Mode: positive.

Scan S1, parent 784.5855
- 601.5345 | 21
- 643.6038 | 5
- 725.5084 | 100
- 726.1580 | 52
Best ion formula, uncertain: C42H84NNaO8P+. This scan alone may not settle the call. RT 1331 s.

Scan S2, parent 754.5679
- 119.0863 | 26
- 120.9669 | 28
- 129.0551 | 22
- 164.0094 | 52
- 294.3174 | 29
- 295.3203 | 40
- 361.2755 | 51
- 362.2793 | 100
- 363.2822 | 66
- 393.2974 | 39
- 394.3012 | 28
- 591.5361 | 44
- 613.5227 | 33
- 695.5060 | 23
By mass alone: 129.0551 C6H9O3+, 119.0863 C9H11+. No confident formula. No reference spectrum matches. RT 1324 s.

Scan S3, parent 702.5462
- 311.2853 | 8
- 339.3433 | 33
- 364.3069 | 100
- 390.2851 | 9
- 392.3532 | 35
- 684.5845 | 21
The ion is C39H77NO7P+. This scan alone may not settle the call. RT 1330 s.

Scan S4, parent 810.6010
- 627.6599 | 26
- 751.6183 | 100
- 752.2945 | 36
Best ion formula, uncertain: C44H86NNaO8P+. This scan alone may not settle the call. Some main peaks are unassigned, so the spectrum may be mixed. RT 1332 s.

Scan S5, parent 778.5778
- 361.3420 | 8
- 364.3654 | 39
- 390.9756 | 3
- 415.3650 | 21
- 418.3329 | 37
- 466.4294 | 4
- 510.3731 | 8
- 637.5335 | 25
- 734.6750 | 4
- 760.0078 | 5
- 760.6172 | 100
Best ion formula, uncertain: C45H81NO7P+. Some main peaks are unassigned, so the spectrum may be mixed. RT 1326 s.

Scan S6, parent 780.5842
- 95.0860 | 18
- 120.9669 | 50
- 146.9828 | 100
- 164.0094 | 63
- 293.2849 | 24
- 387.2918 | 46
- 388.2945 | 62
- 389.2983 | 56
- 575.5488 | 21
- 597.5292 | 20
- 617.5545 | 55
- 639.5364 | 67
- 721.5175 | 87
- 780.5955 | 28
Best ion formula, uncertain: C45H81NO7P+. What was isolated is the M+2 isotope of that ion. RT 1327 s.

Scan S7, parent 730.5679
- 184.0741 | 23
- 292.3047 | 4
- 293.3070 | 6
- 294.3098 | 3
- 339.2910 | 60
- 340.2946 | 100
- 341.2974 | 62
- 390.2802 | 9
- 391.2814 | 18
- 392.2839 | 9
Best ion formula, uncertain: C41H79NO7P+. What was isolated is the M+2 isotope of that ion. RT 1321 s.

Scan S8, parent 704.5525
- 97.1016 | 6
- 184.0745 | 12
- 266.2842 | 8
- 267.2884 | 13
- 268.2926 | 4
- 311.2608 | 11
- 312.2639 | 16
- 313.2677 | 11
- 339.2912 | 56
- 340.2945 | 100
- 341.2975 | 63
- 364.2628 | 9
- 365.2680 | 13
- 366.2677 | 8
Best ion formula, uncertain: C39H77NO7P+. What was isolated is the M+2 isotope of that ion. RT 1322 s.

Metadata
Source: Homo sapiens
Acquired on: LTQ Orbitrap Velos
Time: 48 h
Material: cells
Strain: HEK293T
Treatment: viral protein orf7a plasmid
Study: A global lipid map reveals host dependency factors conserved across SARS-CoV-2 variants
